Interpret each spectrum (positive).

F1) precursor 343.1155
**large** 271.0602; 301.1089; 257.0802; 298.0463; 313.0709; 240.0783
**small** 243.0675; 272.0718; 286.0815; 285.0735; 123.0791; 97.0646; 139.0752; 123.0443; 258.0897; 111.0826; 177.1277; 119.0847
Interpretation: Best ion formula, uncertain: C17H20NaO6+. This scan alone may not settle the call. It comes off at 4.0 min.
Peaks: m/z 97.0646 C6H9O+; m/z 119.0847 C9H11+; m/z 139.0752 C8H11O2+; m/z 177.1277 C12H17O+; m/z 240.0783 C15H12O3+•; m/z 258.0897 C15H14O4+•; m/z 285.0735 C14H14NaO5+ (loss of C3H6O); m/z 286.0815 C14H15NaO5+•; m/z 301.1089 C17H17O5+ (loss of H3NaO); m/z 313.0709 C15H14NaO6+ (loss of C2H6)

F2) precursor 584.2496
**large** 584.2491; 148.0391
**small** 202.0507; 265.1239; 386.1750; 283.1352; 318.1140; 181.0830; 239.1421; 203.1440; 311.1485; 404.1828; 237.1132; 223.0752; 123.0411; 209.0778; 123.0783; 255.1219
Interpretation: [M+H]+ of C31H37NO10, probably Pyripyropene A, CC(=O)OCC1(C)C(OC(C)=O)CCC2(C)C1CC(OC(C)=O)C1(C)Oc3cc(-c4cccnc4)oc(=O)c3C(O)C21. Class: Steroids and steroid derivatives. It comes off at 4.2 min.
Peaks: m/z 148.0391 C8H6NO2+; m/z 202.0507 C11H8NO3+; m/z 203.1440 C14H19O+; m/z 223.0752 C15H11O2+; m/z 239.1421 C17H19O+; m/z 255.1219 C13H19O5+; m/z 265.1239 C18H17O2+; m/z 311.1485 C16H23O6+; m/z 318.1140 C20H16NO3+; m/z 386.1750 C25H24NO3+; m/z 404.1828 C22H28O7+•; m/z 584.2491 precursor
Possible structures for C31H37NO10 [M+H]+ (probability): Pyripyropene A, CC(=O)OCC1(C)C(OC(C)=O)CCC2(C)C1CC(OC(C)=O)C1(C)Oc3cc(-c4cccnc4)oc(=O)c3C(O)C21, p=80%; CC(=O)OCC1(C)C(OC(C)=O)CCC2(C)C1CC(OC(C)=O)C1(C)Oc3cc(-c4ccncc4)oc(=O)c3C(O)C21, p=6%; CC(=O)OCC1(C)C(OC(C)=O)CCC2(C)C1CC(OC(C)=O)C1(C)Oc3cc(-c4ccccn4)oc(=O)c3C(O)C21, p=3%; not listed, p=11%

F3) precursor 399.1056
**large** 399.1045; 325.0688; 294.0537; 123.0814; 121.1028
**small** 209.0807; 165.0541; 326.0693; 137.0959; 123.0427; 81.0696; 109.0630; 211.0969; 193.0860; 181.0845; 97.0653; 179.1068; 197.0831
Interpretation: Best ion formula, uncertain: C19H20NaO8+. It comes off at 4.3 min.
Peaks: m/z 81.0696 C6H9+; m/z 97.0653 C6H9O+; m/z 109.0630 C5H10NaO+; m/z 137.0959 C9H13O+; m/z 165.0541 C9H9O3+; m/z 179.1068 C11H15O2+; m/z 193.0860 C11H13O3+; m/z 211.0969 C11H15O4+; m/z 294.0537 C17H10O5+•; m/z 399.1045 precursor
Possible structures for C19H20O8 [M+Na]+ (probability): COC(=O)CC(c1cc(OC)c2c(c1)OCCO2)c1oc(C)cc(=O)c1O, p=7%; COCc1cc(=O)c(O)c(C(CC(=O)OC)c2ccc3c(c2)OCCO3)o1, p=5%; not listed, p=88%

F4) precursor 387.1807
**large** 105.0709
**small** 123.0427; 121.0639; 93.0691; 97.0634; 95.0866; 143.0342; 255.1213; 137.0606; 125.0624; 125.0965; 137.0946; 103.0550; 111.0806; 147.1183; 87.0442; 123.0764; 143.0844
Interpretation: [M+H]+ of C22H26O6; best candidate, uncertain: Cc1ccc(C2OC3COC(c4ccc(C)cc4)OC3C(C(O)CO)O2)cc1. It comes off at 4.3 min.
Peaks: m/z 87.0442 C4H7O2+; m/z 93.0691 C7H9+; m/z 95.0866 C7H11+; m/z 103.0550 C8H7+; m/z 105.0709 C8H9+; m/z 111.0806 C7H11O+; m/z 121.0639 C8H9O+; m/z 125.0965 C8H13O+; m/z 143.0342 C6H7O4+; m/z 255.1213 C13H19O5+
Possible structures for C22H26O6 [M+H]+ (probability): Cc1ccc(C2OC3COC(c4ccc(C)cc4)OC3C(C(O)CO)O2)cc1, p=61%; not listed, p=39%

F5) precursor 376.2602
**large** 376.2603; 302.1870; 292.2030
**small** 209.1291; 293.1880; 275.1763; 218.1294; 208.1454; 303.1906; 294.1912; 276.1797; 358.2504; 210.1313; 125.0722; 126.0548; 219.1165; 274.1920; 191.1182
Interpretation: [M+H]+ of C21H33N3O3, probably CC(C)(C)C(=O)Nc1cc(NC(=O)C(C)(C)C)cc(NC(=O)C(C)(C)C)c1. Class: Benzene and substituted derivatives. It comes off at 4.4 min.
Peaks: m/z 125.0722 C6H9N2O+; m/z 126.0548 C6H8NO2+; m/z 208.1454 C11H18N3O+; m/z 209.1291 C11H17N2O2+; m/z 218.1294 C12H16N3O+; m/z 274.1920 C16H24N3O+; m/z 275.1763 C16H23N2O2+ (*c1cc(NC(=O)C(C)(C)C)cc(NC(=O)C(C)(C)C)c1); m/z 292.2030 C16H26N3O2+ (*Nc1cc(NC(=O)C(C)(C)C)cc(NC(=O)C(C)(C)C)c1); m/z 293.1880 C16H25N2O3+ (loss of C5H9N); m/z 302.1870 C17H24N3O2+ (loss of C4H10O); m/z 358.2504 C21H32N3O2+ (loss of H2O); m/z 376.2603 precursor
Possible structures for C21H33N3O3 [M+H]+ (probability): CC(C)(C)C(=O)Nc1cc(NC(=O)C(C)(C)C)cc(NC(=O)C(C)(C)C)c1, p=71%; not listed, p=29%

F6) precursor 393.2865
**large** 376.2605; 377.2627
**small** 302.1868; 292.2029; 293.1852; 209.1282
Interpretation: [M+NH4]+ of C21H33N3O3; best candidate, uncertain: CC(C)(C)C(=O)Nc1cc(NC(=O)C(C)(C)C)cc(NC(=O)C(C)(C)C)c1. Class: Benzene and substituted derivatives. It comes off at 4.4 min.
Peaks: m/z 209.1282 C11H17N2O2+; m/z 292.2029 C16H26N3O2+; m/z 293.1852 C16H25N2O3+; m/z 302.1868 C19H26O3+•; m/z 376.2605 C21H34N3O3+ (loss of NH3)
Possible structures for C21H33N3O3 [M+NH4]+ (probability): CC(C)(C)C(=O)Nc1cc(NC(=O)C(C)(C)C)cc(NC(=O)C(C)(C)C)c1, p=67%; N-[3,5-bis(2-methylbutanoylamino)phenyl]-2-methylbutanamide, CCC(C)C(=O)Nc1cc(NC(=O)C(C)CC)cc(NC(=O)C(C)CC)c1, p=5%; not listed, p=28%

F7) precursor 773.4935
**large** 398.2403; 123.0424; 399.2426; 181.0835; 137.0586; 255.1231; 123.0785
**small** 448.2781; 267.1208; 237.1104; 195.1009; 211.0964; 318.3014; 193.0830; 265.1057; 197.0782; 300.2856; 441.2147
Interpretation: [2M+Na]+ of C21H33N3O3; best candidate, uncertain: CC(C)(C)C(=O)Nc1cc(NC(=O)C(C)(C)C)cc(NC(=O)C(C)(C)C)c1. Class: Benzene and substituted derivatives. Another ion of the same compound would help confirm this. It comes off at 4.5 min.
Peaks: m/z 318.3014 C18H40NO3+

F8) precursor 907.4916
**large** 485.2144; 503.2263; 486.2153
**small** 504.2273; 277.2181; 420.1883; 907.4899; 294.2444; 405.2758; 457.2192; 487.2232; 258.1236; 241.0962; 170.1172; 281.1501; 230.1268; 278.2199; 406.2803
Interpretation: [M+H]+ of C46H66N8O11; probably Aselacin C, CCCCCC=CC=CC(=O)CCCCCCCC(=O)NC(CCC(N)=O)C(=O)NC1C(=O)NCCC(=O)NC(Cc2c[nH]c3ccccc23)C(=O)NC(CO)C(=O)NCC(=O)OC1C or a near isomer. Class: Peptidomimetics. It comes off at 4.6 min.
Peaks: m/z 170.1172 C9H16NO2+; m/z 258.1236 C14H16N3O2+; m/z 277.2181 C18H29O2+; m/z 294.2444 C18H32NO2+; m/z 907.4899 precursor
Possible structures for C46H66N8O11 [M+H]+ (probability): Aselacin C, CCCCCC=CC=CC(=O)CCCCCCCC(=O)NC(CCC(N)=O)C(=O)NC1C(=O)NCCC(=O)NC(Cc2c[nH]c3ccccc23)C(=O)NC(CO)C(=O)NCC(=O)OC1C, p=73%; not listed, p=27%

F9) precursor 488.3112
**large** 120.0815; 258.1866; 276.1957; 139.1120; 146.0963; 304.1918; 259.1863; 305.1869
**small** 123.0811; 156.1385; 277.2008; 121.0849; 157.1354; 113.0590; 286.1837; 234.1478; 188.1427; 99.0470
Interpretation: [M+H]+ of C27H41N3O5; a weak lead is Beauveriolide III, CCCCC(C)C1CC(O)=NC(Cc2ccccc2)C(O)=NC(C)C(O)=NC(C(C)CC)C(=O)O1 or something close to it. It comes off at 4.9 min.
Peaks: m/z 113.0590 C6H9O2+; m/z 120.0815 C8H10N+; m/z 139.1120 C9H15O+; m/z 146.0963 C10H12N+; m/z 156.1385 C9H18NO+; m/z 188.1427 C13H18N+; m/z 234.1478 C14H20NO2+; m/z 258.1866 C17H24NO+; m/z 276.1957 C17H26NO2+; m/z 304.1918 C18H26NO3+; m/z 305.1869 C17H25N2O3+
Possible structures for C27H41N3O5 [M+H]+ (probability): Beauveriolide III, CCCCC(C)C1CC(O)=NC(Cc2ccccc2)C(O)=NC(C)C(O)=NC(C(C)CC)C(=O)O1, p=23%; Beauverolide I, CCCCC(C)C1CC(=O)NC(Cc2ccccc2)C(=O)NC(C)C(=O)NC(CC(C)C)C(=O)O1, p=13%; not listed, p=64%

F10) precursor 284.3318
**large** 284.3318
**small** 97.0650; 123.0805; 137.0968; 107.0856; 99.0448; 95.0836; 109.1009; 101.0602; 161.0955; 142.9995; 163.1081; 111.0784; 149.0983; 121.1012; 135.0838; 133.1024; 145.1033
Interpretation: No annotation. It comes off at 5.2 min.

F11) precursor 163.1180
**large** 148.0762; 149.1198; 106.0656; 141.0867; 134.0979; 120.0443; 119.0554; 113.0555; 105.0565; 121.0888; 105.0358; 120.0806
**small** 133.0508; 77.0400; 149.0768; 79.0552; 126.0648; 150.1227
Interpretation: No annotation. It comes off at 5.2 min.

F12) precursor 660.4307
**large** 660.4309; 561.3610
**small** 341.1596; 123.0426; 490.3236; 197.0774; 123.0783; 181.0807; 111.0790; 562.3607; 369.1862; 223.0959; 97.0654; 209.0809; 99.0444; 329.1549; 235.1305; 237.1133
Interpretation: [M+Na]+ of C33H59N5O7; a weak lead is Isariin, CCCCCCCCCC1CC(=O)NCC(=O)NC(C(C)C)C(=O)NC(CC(C)C)C(=O)NC(C)C(=O)NC(C(C)C)C(=O)O1 or something close to it. Class: Peptidomimetics. This scan alone may not settle the call. It comes off at 5.3 min.
Peaks: m/z 97.0654 C6H9O+; m/z 99.0444 C5H7O2+; m/z 369.1862 C17H30NaO7+; m/z 660.4309 precursor
Possible structures for C33H59N5O7 [M+Na]+ (probability): Isariin, CCCCCCCCCC1CC(=O)NCC(=O)NC(C(C)C)C(=O)NC(CC(C)C)C(=O)NC(C)C(=O)NC(C(C)C)C(=O)O1, p=15%; CCCCCCCC(C)C1CC(=O)NCC(=O)NC(C(C)C)C(=O)NC(CC(C)C)C(=O)NC(C)C(=O)NC(C(C)C)C(=O)O1 (in silico), p=4%; CCCCCCCCCC1CC(=O)NCC(=O)NC(C(C)C)C(=O)NC(C(C)CC)C(=O)NC(C)C(=O)NC(C(C)C)C(=O)O1, p=3%; not listed, p=78%

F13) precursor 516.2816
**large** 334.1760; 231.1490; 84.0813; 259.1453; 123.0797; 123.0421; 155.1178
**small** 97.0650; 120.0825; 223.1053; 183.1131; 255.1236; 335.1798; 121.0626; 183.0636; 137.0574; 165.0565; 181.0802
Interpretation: Likely formula C26H37N5O6 ([M+H]+, ion C26H38N5O6+). It comes off at 5.3 min.
Peaks: m/z 84.0813 C5H10N+; m/z 97.0650 C6H9O+; m/z 155.1178 C8H15N2O+; m/z 183.1131 C9H15N2O2+; m/z 231.1490 C14H19N2O+; m/z 259.1453 C15H19N2O2+; m/z 334.1760 C17H24N3O4+

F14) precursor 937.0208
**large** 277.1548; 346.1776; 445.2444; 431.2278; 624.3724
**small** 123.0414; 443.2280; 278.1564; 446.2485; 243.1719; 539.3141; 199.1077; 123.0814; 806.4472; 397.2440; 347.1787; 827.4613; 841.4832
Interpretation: Not annotated. It comes off at 5.3 min.

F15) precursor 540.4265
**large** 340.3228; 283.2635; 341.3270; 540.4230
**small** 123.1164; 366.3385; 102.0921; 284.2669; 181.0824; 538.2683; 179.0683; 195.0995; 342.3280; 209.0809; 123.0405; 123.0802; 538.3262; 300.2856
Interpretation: Likely formula C31H57NO6 ([M+H]+, ion C31H58NO6+). Class: Fatty Acyls. It comes off at 5.3 min.
Peaks: m/z 102.0921 C5H12NO+; m/z 123.1164 C9H15+; m/z 283.2635 C18H35O2+; m/z 340.3228 C21H42NO2+; m/z 366.3385 C23H44NO2+; m/z 540.4230 precursor
Possible structures for C31H57NO6 [M+H]+ (probability): CCCCCCCCCCCCCCCC(=O)OCCN1C(C)(C)CC(OC(=O)CCC(=O)O)CC1(C)C (in silico), p=23%; not listed, p=77%

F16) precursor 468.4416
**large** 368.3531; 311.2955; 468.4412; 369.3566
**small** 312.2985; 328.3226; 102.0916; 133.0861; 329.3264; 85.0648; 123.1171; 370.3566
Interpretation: [M+H]+ of C29H57NO3; a weak lead is CCCCCCCCCCCCCCCCCC(=O)OCCN1C(C)(C)CC(O)CC1(C)C or something close to it. Class: Fatty Acyls. It comes off at 5.5 min.
Peaks: m/z 85.0648 C5H9O+; m/z 102.0916 C5H12NO+; m/z 311.2955 C20H39O2+; m/z 328.3226 C20H42NO2+; m/z 368.3531 C23H46NO2+; m/z 468.4412 precursor
Possible structures for C29H57NO3 [M+H]+ (probability): CCCCCCCCCCCCCCCCCC(=O)OCCN1C(C)(C)CC(O)CC1(C)C, p=62%; not listed, p=38%

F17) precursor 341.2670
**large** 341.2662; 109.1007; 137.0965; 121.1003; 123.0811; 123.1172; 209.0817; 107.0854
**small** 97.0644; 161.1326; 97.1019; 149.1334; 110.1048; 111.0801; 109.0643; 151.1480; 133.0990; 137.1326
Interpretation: Best ion formula, uncertain: C20H37O4+. It comes off at 5.6 min.
Peaks: m/z 97.0644 C6H9O+; m/z 97.1019 C7H13+; m/z 107.0854 C8H11+; m/z 109.0643 C7H9O+; m/z 109.1007 C8H13+; m/z 111.0801 C7H11O+; m/z 121.1003 C9H13+; m/z 123.1172 C9H15+; m/z 137.0965 C9H13O+; m/z 137.1326 C10H17+; m/z 149.1334 C11H17+; m/z 151.1480 C11H19+; m/z 161.1326 C12H17+; m/z 341.2662 precursor

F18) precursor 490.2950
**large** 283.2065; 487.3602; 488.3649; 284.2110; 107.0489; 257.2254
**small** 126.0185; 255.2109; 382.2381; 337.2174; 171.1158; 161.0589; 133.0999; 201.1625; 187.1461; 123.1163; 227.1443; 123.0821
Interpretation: By mass alone: 126.0185 C5H4NO3+. It comes off at 5.6 min.

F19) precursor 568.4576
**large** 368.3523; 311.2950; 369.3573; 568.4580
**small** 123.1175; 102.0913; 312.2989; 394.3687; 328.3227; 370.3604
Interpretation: Likely formula C33H61NO6 ([M+H]+, ion C33H62NO6+). It comes off at 5.6 min.
Peaks: m/z 102.0913 C5H12NO+; m/z 123.1175 C9H15+; m/z 311.2950 C20H39O2+; m/z 368.3523 C23H46NO2+; m/z 394.3687 C25H48NO2+; m/z 568.4580 precursor
Possible structures for C33H61NO6 [M+H]+ (probability): CCCCCCCCCCCCCCCCCC(=O)OCCN1C(C)(C)CC(OC(=O)CCC(=O)O)CC1(C)C (in silico), p=21%; not listed, p=79%

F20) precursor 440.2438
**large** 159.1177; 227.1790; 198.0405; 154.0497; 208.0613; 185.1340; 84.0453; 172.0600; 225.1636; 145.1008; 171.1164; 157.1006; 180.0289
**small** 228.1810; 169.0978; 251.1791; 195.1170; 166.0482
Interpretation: Best ion formula, uncertain: C26H34NO5+. It comes off at 5.6 min.
Peaks: m/z 84.0453 C4H6NO+; m/z 145.1008 C11H13+; m/z 154.0497 C7H8NO3+; m/z 157.1006 C12H13+; m/z 159.1177 C12H15+; m/z 171.1164 C13H15+; m/z 172.0600 C7H10NO4+; m/z 180.0289 C8H6NO4+; m/z 185.1340 C14H17+; m/z 195.1170 C15H15+; m/z 198.0405 C8H8NO5+; m/z 208.0613 C10H10NO4+; m/z 225.1636 C17H21+; m/z 227.1790 C17H23+; m/z 251.1791 C19H23+

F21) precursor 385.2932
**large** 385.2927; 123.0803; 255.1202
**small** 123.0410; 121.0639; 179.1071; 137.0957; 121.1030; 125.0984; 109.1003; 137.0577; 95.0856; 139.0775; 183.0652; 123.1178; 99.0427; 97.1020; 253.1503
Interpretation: By mass alone: 123.1178 C9H15+, 97.1020 C7H13+, 95.0856 C7H11+. It comes off at 5.6 min.

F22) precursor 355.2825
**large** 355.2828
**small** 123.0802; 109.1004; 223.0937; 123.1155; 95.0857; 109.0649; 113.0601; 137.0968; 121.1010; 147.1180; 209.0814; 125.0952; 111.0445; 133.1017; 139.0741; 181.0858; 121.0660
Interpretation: Best ion formula, uncertain: C21H39O4+. It comes off at 5.7 min.
Peaks: m/z 95.0857 C7H11+; m/z 109.0649 C7H9O+; m/z 109.1004 C8H13+; m/z 111.0445 C6H7O2+; m/z 113.0601 C6H9O2+; m/z 121.0660 C8H9O+; m/z 121.1010 C9H13+; m/z 125.0952 C8H13O+; m/z 133.1017 C10H13+; m/z 137.0968 C9H13O+; m/z 147.1180 C11H15+; m/z 355.2828 precursor

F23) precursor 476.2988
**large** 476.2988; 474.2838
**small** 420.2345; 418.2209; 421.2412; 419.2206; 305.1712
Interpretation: Best ion formula, uncertain: C25H43NNaO6+. This scan alone may not settle the call. It comes off at 5.9 min.

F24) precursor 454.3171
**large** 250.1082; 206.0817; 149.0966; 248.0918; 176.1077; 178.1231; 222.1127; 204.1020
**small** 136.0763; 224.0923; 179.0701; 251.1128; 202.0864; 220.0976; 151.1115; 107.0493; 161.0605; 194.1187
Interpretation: Best ion formula, uncertain: C25H44NO6+. Another ion of the same compound would help confirm this. It comes off at 5.9 min.
Peaks: m/z 107.0493 C7H7O+; m/z 136.0763 C8H10NO+; m/z 149.0966 C10H13O+; m/z 151.1115 C10H15O+; m/z 161.0605 C10H9O2+; m/z 176.1077 C11H14NO+; m/z 178.1231 C11H16NO+; m/z 179.0701 C10H11O3+; m/z 194.1187 C11H16NO2+; m/z 202.0864 C12H12NO2+; m/z 204.1020 C12H14NO2+; m/z 206.0817 C11H12NO3+; m/z 220.0976 C12H14NO3+; m/z 222.1127 C12H16NO3+; m/z 224.0923 C11H14NO4+; m/z 248.0918 C13H14NO4+

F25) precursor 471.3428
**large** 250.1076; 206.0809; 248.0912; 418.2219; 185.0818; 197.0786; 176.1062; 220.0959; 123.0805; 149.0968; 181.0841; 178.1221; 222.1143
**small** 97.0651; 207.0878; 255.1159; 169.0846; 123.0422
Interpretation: Best ion formula, uncertain: C25H47N2O6+. Another ion of the same compound would help confirm this. It comes off at 5.9 min.
Peaks: m/z 97.0651 C6H9O+; m/z 149.0968 C10H13O+; m/z 176.1062 C11H14NO+; m/z 178.1221 C11H16NO+; m/z 185.0818 C9H13O4+; m/z 197.0786 C5H13N2O6+; m/z 206.0809 C11H12NO3+; m/z 207.0878 C8H15O6+; m/z 220.0959 C12H14NO3+; m/z 222.1143 C12H16NO3+; m/z 248.0912 C13H14NO4+; m/z 250.1076 C13H16NO4+

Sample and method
Mass spectrometer: impact HD
Preparation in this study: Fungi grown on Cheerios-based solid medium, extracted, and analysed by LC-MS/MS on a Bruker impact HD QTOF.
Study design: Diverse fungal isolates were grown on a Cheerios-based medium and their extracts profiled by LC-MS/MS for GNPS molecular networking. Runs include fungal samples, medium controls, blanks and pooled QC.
Run type: medium control
Material: fungal culture extract
Medium: Cheerios-based medium
Dataset: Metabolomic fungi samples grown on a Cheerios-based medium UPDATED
Tags: Metabolomic, fungi, Microbes, Cheerios
